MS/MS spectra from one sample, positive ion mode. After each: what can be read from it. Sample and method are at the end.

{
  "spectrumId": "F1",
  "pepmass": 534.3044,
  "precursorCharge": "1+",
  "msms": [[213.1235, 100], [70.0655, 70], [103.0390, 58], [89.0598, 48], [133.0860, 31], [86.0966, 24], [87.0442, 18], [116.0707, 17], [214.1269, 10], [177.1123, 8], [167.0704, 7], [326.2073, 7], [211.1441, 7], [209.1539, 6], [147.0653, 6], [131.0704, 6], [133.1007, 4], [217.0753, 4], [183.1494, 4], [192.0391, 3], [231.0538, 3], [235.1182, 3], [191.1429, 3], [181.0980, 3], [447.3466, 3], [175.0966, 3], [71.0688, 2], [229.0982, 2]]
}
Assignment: By mass alone: 116.0707 C5H10NO2+, 103.0390 C4H7O3+, 89.0598 C4H9O2+, 87.0442 C4H7O2+, 86.0966 C5H12N+, 70.0655 C4H8N+. Commonly read as 89.0598 (polyethylene glycol unit), 70.0655 (proline immonium), though other structures fit. Retention 122 s.

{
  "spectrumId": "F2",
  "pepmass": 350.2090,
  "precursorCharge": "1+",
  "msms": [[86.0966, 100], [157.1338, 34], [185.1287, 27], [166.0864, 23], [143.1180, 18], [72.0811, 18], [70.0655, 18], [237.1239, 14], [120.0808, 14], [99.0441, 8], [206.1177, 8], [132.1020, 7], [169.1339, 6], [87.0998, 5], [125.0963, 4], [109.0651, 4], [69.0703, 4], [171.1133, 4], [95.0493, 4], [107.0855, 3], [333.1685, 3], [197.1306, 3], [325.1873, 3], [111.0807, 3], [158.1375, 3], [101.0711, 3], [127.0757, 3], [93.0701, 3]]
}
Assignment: Tentatively Ile-Ala-Phe, CCC(C)C(N)C(=O)NC(C)C(=O)NC(Cc1ccccc1)C(=O)O or a related isomer (C18H27N3O4, [M+H]+). Likely class: Polypeptides. Retention 123 s.
Possible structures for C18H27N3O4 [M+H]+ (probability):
  Ile-Ala-Phe, CCC(C)C(N)C(=O)NC(C)C(=O)NC(Cc1ccccc1)C(=O)O: 0.68
  Leu-Ala-Phe, CC(C)CC(N)C(=O)NC(C)C(=O)NC(Cc1ccccc1)C(=O)O: 0.06
  something else: 0.26
Peak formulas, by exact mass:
  70.0655 C4H8N+
  72.0811 C4H10N+
  86.0966 C5H12N+
  99.0441 C5H7O2+
  120.0808 C8H10N+
  125.0963 C8H13O+
  132.1020 C6H14NO2+
  143.1180 C7H15N2O+
  157.1338 C8H17N2O+ loss of C10H11NO3
  166.0864 C9H12NO2+ loss of C9H16N2O2
  169.1339 C9H17N2O+ loss of C9H11NO3
  185.1287 C9H17N2O2+ loss of C9H11NO2
  206.1177 C12H16NO2+ loss of C6H12N2O2
  237.1239 C12H17N2O3+ loss of C6H11NO

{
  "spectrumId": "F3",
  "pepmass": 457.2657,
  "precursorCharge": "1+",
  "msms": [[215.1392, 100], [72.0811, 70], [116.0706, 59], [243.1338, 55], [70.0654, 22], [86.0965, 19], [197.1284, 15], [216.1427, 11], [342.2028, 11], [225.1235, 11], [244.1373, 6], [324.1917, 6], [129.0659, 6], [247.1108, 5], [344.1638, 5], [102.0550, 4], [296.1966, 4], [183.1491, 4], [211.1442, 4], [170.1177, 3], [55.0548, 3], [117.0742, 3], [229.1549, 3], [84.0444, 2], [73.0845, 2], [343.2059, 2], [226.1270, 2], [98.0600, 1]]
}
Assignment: C21H37N4O7+; most likely C21H36N4O7 as [M+H]+. No structure assigned. Likely class: Carboxylic acids and derivatives. Retention 112 s.
Possible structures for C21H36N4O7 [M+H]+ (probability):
  CCC(C)C(NC(=O)C(N)CCC(=O)O)C(=O)NC(C(=O)N1CCCC1C(=O)O)C(C)C (in silico): 0.08
  CC(C)CC(NC(=O)C(N)CCC(=O)O)C(=O)NC(C(=O)N1CCCC1C(=O)O)C(C)C (in silico): 0.06
  something else: 0.86
Peak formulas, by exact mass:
  70.0654 C4H8N+
  72.0811 C4H10N+
  86.0965 C5H12N+
  102.0550 C4H8NO2+
  116.0706 C5H10NO2+
  129.0659 C5H9N2O2+
  183.1491 C10H19N2O+
  197.1284 C10H17N2O2+
  215.1392 C10H19N2O3+
  225.1235 C11H17N2O3+
  243.1338 C11H19N2O4+
  247.1108 C18H15O+
  296.1966 C15H26N3O3+ loss of C6H11NO4
  324.1917 C16H26N3O4+ loss of C5H11NO3
  342.2028 C16H28N3O5+ loss of C5H9NO2

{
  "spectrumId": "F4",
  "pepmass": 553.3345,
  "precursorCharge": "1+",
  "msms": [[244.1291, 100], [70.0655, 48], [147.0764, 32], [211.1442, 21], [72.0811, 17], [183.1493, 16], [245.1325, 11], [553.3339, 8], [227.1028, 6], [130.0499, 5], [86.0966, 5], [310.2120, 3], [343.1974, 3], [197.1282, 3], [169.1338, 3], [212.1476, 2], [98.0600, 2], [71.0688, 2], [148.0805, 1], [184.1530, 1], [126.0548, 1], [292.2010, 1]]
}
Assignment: Tentatively CC(C)CC(N)C(=O)N1CCCC1C(=O)NC(C(=O)N1CCCC1C(=O)NC(CCC(N)=O)C(=O)O)C(C)C or a related isomer (C26H44N6O7, [M+H]+). Retention 109 s.
Possible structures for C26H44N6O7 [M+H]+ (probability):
  CC(C)CC(N)C(=O)N1CCCC1C(=O)NC(C(=O)N1CCCC1C(=O)NC(CCC(N)=O)C(=O)O)C(C)C: 0.55
  something else: 0.45
Peak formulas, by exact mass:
  70.0655 C4H8N+
  72.0811 C4H10N+
  86.0966 C5H12N+
  130.0499 C5H8NO3+
  147.0764 C5H11N2O3+
  183.1493 C10H19N2O+
  211.1442 C11H19N2O2+
  244.1291 C10H18N3O4+
  553.3339 precursor

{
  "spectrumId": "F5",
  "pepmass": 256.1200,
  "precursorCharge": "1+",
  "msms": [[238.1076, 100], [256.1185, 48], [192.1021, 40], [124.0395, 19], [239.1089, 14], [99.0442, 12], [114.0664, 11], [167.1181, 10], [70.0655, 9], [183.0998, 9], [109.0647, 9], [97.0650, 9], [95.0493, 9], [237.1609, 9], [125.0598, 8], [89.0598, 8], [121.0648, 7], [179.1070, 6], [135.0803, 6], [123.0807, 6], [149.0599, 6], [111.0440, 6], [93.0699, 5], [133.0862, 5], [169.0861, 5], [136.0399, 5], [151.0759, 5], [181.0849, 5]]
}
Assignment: By mass alone: 93.0699 C7H9+, 89.0598 C4H9O2+, 70.0655 C4H8N+. Retention 90 s.

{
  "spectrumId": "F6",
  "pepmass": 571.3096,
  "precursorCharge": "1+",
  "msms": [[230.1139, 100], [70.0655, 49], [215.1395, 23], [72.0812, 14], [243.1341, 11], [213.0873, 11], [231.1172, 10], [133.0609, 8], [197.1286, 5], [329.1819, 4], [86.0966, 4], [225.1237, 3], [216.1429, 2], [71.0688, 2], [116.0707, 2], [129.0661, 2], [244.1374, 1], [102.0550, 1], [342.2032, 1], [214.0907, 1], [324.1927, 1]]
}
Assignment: By mass alone: 72.0812 C4H10N+, 70.0655 C4H8N+. Commonly read as 70.0655 (proline immonium), though other structures fit. Retention 100 s.

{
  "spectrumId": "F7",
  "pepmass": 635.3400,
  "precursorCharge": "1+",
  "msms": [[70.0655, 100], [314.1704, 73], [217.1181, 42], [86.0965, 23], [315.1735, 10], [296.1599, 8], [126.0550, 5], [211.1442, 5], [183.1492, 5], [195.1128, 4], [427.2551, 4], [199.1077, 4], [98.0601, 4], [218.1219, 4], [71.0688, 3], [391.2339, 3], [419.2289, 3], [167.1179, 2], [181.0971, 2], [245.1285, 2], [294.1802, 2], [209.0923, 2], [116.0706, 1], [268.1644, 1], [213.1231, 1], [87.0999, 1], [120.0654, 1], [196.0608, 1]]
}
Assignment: C30H47N6O9+; most likely C30H46N6O9 as [M+H]+. No structure assigned. Retention 118 s.
Possible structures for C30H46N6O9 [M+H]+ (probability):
  CC(C)CC(NC(=O)C1CCCN1C(=O)C1CCC(=O)N1)C(=O)N1CCCC1C(=O)N1CCCC1C(=O)NC(C(=O)O)C(C)O (in silico): 0.12
  something else: 0.88
Peak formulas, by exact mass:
  70.0655 C4H8N+
  86.0965 C5H12N+
  126.0550 C6H8NO2+
  183.1492 C10H19N2O+
  195.1128 C10H15N2O2+
  211.1442 C11H19N2O2+
  217.1181 C9H17N2O4+
  296.1599 C14H22N3O4+
  314.1704 C14H24N3O5+
  427.2551 C20H35N4O6+

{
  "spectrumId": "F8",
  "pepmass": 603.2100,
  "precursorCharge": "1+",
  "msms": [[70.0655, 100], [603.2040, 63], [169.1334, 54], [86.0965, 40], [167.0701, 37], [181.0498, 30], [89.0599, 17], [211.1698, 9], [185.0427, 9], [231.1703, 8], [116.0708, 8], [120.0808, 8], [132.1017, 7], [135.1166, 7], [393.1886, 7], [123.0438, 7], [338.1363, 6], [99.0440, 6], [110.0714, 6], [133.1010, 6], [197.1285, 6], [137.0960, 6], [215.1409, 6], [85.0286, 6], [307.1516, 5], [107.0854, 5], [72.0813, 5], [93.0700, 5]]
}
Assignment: By mass alone: 135.1166 C10H15+, 133.1010 C10H13+, 120.0808 C8H10N+, 116.0708 C5H10NO2+, 107.0854 C8H11+, 93.0700 C7H9+, 89.0599 C4H9O2+, 86.0965 C5H12N+, 85.0286 C4H5O2+, 72.0813 C4H10N+, 70.0655 C4H8N+. Commonly read as 89.0599 (polyethylene glycol unit), 86.0965 (leucine or isoleucine immonium), 70.0655 (proline immonium), though other structures fit. Retention 136 s.

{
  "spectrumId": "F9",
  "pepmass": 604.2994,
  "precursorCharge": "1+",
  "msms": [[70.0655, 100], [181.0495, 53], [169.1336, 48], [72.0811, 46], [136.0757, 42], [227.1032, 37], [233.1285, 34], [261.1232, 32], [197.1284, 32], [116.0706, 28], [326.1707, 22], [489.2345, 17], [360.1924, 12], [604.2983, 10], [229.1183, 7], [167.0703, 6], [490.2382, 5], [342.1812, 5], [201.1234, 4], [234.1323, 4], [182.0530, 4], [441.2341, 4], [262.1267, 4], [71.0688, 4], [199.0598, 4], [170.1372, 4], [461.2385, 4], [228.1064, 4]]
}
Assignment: Likely beta-casochemotide-1, CC(C)C(NC(=O)C1CCCN1C(=O)C(N)Cc1ccc(O)cc1)C(=O)NC(CCC(=O)O)C(=O)N1CCCC1C(=O)O or a close isomer (C29H41N5O9, [M+H]+). Likely class: Polypeptides. Retention 109 s.
Possible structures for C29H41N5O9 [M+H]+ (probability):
  beta-casochemotide-1, CC(C)C(NC(=O)C1CCCN1C(=O)C(N)Cc1ccc(O)cc1)C(=O)NC(CCC(=O)O)C(=O)N1CCCC1C(=O)O: 0.75
  something else: 0.25
Peak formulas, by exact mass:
  70.0655 C4H8N+
  72.0811 C4H10N+
  116.0706 C5H10NO2+
  136.0757 C8H10NO+
  167.0703 C9H11O3+
  169.1336 C9H17N2O+
  181.0495 C9H9O4+
  197.1284 C10H17N2O2+
  201.1234 C9H17N2O3+
  227.1032 C10H15N2O4+
  229.1183 C10H17N2O4+
  233.1285 C13H17N2O2+
  261.1232 C14H17N2O3+
  326.1707 C15H24N3O5+
  342.1812 C19H24N3O3+
  360.1924 C19H26N3O4+
  441.2341 C20H33N4O7+ loss of C9H9NO2
  489.2345 C24H33N4O7+ loss of C5H9NO2
  604.2983 precursor

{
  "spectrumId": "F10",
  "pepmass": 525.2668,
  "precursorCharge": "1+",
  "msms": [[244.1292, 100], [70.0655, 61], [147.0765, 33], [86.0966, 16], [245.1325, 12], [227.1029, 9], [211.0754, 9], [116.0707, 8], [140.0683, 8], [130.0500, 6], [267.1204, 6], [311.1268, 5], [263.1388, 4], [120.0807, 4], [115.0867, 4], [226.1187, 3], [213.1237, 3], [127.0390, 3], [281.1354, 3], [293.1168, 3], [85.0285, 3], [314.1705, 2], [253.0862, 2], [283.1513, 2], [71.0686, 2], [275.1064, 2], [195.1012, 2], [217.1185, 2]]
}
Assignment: C23H37N6O8+; most likely C23H36N6O8 as [M+H]+. No structure assigned. Likely class: Polypeptides. Retention 107 s.
Possible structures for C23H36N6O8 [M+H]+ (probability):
  CC(C)CC(NC(=O)CNC(=O)C1CCC(=O)N1)C(=O)N1CCCC1C(=O)NC(CCC(N)=O)C(=O)O (in silico): 0.09
  CCC(C)C(NC(=O)CNC(=O)C1CCC(=O)N1)C(=O)N1CCCC1C(=O)NC(CCC(N)=O)C(=O)O (in silico): 0.04
  something else: 0.87
Peak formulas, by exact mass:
  70.0655 C4H8N+
  86.0966 C5H12N+
  116.0707 C5H10NO2+
  120.0807 C8H10N+
  130.0500 C5H8NO3+
  147.0765 C5H11N2O3+
  211.0754 C14H11O2+
  244.1292 C10H18N3O4+
  263.1388 C14H19N2O3+

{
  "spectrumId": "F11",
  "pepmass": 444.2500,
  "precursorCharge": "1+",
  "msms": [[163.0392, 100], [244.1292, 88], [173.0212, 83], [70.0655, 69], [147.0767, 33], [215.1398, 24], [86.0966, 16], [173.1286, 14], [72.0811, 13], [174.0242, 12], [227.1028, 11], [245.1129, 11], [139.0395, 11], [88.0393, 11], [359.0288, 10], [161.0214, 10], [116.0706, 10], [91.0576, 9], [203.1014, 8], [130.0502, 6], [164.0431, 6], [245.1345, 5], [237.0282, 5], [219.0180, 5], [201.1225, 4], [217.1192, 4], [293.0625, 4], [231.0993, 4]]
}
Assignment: By mass alone: 139.0395 C7H7O3+, 130.0502 C5H8NO3+, 116.0706 C5H10NO2+, 88.0393 C3H6NO2+, 86.0966 C5H12N+, 72.0811 C4H10N+, 70.0655 C4H8N+. Commonly read as 86.0966 (leucine or isoleucine immonium), 70.0655 (proline immonium), though other structures fit. Ranked ion formulas (unconfirmed): C24H34N3O5+ 0.28. Retention 85 s.

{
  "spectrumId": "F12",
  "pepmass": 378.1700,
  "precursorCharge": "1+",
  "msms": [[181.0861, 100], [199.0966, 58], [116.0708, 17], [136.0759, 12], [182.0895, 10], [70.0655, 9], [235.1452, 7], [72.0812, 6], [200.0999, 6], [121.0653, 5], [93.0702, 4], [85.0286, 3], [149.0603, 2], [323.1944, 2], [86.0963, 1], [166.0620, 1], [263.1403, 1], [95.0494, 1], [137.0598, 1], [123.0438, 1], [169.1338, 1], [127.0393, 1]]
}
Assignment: By mass alone: 121.0653 C8H9O+, 116.0708 C5H10NO2+, 72.0812 C4H10N+, 70.0655 C4H8N+. Ranked ion formulas (unconfirmed): C15H28N3O6S+ 0.09. Retention 89 s.

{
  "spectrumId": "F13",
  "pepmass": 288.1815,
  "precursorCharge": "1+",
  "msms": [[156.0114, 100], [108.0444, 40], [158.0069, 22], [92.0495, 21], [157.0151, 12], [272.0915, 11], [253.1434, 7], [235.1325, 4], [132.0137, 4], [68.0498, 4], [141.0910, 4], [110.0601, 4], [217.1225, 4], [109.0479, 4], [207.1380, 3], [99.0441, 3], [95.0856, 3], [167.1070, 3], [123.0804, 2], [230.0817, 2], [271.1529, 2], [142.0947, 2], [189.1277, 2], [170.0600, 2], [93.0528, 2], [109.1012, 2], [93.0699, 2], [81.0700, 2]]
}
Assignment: Best ion formula, uncertain: C14H26NO5+. A better scan would help confirm this. Much of the strong signal is not assigned to this ion. Retention 129 s.

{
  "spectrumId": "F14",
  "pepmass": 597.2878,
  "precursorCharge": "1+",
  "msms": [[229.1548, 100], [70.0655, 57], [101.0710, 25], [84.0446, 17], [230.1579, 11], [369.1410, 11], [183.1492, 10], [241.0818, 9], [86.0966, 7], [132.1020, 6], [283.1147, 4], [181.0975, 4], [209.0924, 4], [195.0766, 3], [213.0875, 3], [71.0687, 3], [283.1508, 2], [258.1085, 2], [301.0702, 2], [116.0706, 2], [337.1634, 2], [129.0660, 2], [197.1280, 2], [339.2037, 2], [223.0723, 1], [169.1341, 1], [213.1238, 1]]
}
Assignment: C26H41N6O10+; most likely C26H40N6O10 as [M+H]+. No structure assigned. Retention 110 s.
Peak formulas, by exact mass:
  70.0655 C4H8N+
  84.0446 C4H6NO+
  86.0966 C5H12N+
  101.0710 C4H9N2O+
  132.1020 C6H14NO2+
  183.1492 C10H19N2O+
  229.1548 C11H21N2O3+
  369.1410 C15H21N4O7+

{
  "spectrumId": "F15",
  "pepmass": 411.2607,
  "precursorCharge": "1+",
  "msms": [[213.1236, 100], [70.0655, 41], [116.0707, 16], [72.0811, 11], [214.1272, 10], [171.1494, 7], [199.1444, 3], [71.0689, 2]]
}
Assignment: Likely CC(C)C(N)C(=O)NC(C(=O)N1CCCC1C(=O)N1CCCC1C(=O)O)C(C)C or a close isomer (C20H34N4O5, [M+H]+). Likely class: Polypeptides. Retention 91 s.
Possible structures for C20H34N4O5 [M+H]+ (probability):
  CC(C)C(N)C(=O)NC(C(=O)N1CCCC1C(=O)N1CCCC1C(=O)O)C(C)C: 0.76
  something else: 0.24
Peak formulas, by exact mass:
  70.0655 C4H8N+
  72.0811 C4H10N+
  116.0707 C5H10NO2+
  171.1494 C9H19N2O+
  213.1236 C10H17N2O3+ loss of C10H18N2O2

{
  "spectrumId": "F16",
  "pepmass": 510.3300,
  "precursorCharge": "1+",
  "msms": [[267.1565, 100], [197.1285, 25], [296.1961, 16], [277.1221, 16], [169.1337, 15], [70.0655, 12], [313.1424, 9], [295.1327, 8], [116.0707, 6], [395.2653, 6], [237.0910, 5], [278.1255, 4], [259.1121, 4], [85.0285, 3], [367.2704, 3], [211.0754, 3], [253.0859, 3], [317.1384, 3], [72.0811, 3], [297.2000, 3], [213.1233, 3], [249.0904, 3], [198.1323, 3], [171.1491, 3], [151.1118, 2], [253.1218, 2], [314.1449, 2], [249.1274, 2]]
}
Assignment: By mass alone: 116.0707 C5H10NO2+, 70.0655 C4H8N+. Retention 120 s.

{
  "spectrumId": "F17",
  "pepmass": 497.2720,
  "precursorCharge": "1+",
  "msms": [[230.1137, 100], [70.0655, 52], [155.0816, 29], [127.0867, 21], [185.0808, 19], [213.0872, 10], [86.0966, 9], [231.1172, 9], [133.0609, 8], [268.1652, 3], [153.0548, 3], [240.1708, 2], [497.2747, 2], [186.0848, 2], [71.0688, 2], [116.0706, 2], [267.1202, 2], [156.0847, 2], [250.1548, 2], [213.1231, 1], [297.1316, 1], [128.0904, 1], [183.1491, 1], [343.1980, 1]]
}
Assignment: Tentatively CCC(C)C(NC(=O)C1CCCN1C(=O)CN)C(=O)N1CCCC1C(=O)NC(CC(N)=O)C(=O)O or a related isomer (C22H36N6O7, [M+H]+). Likely class: Polypeptides. Retention 95 s.
Possible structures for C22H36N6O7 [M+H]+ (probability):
  CCC(C)C(NC(=O)C1CCCN1C(=O)CN)C(=O)N1CCCC1C(=O)NC(CC(N)=O)C(=O)O: 0.20
  CC(C)CC(NC(=O)C1CCCN1C(=O)CN)C(=O)N1CCCC1C(=O)NC(CC(N)=O)C(=O)O (in silico): 0.06
  something else: 0.74
Peak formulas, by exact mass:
  70.0655 C4H8N+
  86.0966 C5H12N+
  127.0867 C6H11N2O+
  133.0609 C4H9N2O3+
  155.0816 C7H11N2O2+
  185.0808 C9H13O4+
  230.1137 C9H16N3O4+
  497.2747 precursor

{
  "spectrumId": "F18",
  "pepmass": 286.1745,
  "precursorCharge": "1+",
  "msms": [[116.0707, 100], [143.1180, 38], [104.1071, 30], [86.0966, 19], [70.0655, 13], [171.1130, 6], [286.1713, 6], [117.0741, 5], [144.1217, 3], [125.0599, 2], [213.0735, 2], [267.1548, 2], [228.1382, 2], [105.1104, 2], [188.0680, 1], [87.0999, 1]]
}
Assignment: Tentatively Ala-Val-Pro, CC(N)C(=O)NC(C(=O)N1CCCC1C(=O)O)C(C)C or a related isomer (C13H23N3O4, [M+H]+). Likely class: Carboxylic acids and derivatives. Retention 96 s.
Possible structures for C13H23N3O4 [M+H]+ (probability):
  Ala-Val-Pro, CC(N)C(=O)NC(C(=O)N1CCCC1C(=O)O)C(C)C: 0.31
  Val-Ala-Pro, CC(NC(=O)C(N)C(C)C)C(=O)N1CCCC1C(=O)O: 0.04
  CC(C)CC(N)C(=O)NCC(=O)N1CCCC1C(=O)O: 0.04
  something else: 0.61
Peak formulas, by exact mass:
  70.0655 C4H8N+
  86.0966 C5H12N+
  104.1071 C5H14NO+ loss of C8H10N2O3
  116.0707 C5H10NO2+ loss of C8H14N2O2
  143.1180 C7H15N2O+ loss of C6H9NO3
  171.1130 C8H15N2O2+ loss of C5H9NO2

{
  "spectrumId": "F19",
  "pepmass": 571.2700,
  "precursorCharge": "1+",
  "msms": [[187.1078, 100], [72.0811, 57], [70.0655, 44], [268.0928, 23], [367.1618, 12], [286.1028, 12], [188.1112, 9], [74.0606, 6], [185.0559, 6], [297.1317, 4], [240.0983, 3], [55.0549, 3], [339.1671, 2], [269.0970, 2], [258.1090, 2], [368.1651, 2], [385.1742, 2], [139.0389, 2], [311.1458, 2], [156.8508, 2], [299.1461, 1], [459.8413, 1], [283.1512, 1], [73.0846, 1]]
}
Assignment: Best ion formula, uncertain: C24H39N6O10+. Retention 92 s.
Peak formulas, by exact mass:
  70.0655 C4H8N+
  72.0811 C4H10N+
  74.0606 C3H8NO+
  185.0559 C7H9N2O4+
  187.1078 C8H15N2O3+
  268.0928 C11H14N3O5+
  286.1028 C11H16N3O6+

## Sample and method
Species: Homo sapiens
MS platform: Q Exactive
Sample metadata: extract: ethanol-water (9:1); material: oral cavity swab; time: day 6; method: C18 reverse phase, positive ESI, Q Exactive
